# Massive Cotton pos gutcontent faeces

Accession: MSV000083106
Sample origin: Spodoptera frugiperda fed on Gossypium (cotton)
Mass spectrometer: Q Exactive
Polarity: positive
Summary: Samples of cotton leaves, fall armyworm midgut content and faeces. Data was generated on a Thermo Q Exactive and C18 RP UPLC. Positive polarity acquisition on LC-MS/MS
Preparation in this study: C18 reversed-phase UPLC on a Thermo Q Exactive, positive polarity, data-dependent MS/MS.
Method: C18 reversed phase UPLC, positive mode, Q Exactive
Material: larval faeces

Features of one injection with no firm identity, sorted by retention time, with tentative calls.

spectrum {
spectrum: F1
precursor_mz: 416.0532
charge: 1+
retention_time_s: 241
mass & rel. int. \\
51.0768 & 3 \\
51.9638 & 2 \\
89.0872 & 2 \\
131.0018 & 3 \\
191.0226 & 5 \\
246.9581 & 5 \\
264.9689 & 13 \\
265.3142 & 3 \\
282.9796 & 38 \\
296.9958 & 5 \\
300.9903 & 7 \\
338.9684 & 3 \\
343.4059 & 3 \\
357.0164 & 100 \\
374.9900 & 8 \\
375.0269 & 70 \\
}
Formula candidates: C20H15ClNO7+ (score 0.33, explains 64%); C16H13F3N3O5S+ (score 0.15, explains 75%).

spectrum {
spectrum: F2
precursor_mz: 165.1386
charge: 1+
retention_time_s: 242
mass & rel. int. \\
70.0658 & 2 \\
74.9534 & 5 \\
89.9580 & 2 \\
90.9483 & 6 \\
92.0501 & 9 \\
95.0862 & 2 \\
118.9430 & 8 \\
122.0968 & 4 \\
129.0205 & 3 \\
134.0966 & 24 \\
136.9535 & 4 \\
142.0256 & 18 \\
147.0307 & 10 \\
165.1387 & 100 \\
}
C10H17N2+; most likely C10H16N2 as [M+H]+. No structure assigned.

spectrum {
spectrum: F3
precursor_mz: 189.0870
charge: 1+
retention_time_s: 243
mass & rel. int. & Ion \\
84.0450 & 19 & C4H6NO+ (C3H7NO3 lost) \\
88.9531 & 3 &  \\
102.0224 & 2 &  \\
120.0328 & 3 &  \\
121.9731 & 3 &  \\
129.0661 & 3 &  \\
130.0170 & 9 &  \\
130.0501 & 100 & C5H8NO3+ (C2H5NO lost) \\
147.0765 & 5 & C5H11N2O3+ (C2H2O lost) \\
148.0276 & 28 &  \\
166.0290 & 2 &  \\
166.0380 & 4 &  \\
171.0054 & 2 &  \\
172.0605 & 10 & C7H10NO4+ (NH3 lost) \\
}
[M+H]+ of C7H12N2O4, probably Aceglutamide, CC(=O)NC(CCC(N)=O)C(=O)O. Class: Carboxylic acids and derivatives. Estimated probability 0.76.
Candidates for C7H12N2O4 [M+H]+, with the chance of each: Aceglutamide, CC(=O)NC(CCC(N)=O)C(=O)O (0.76); none of these (0.24)
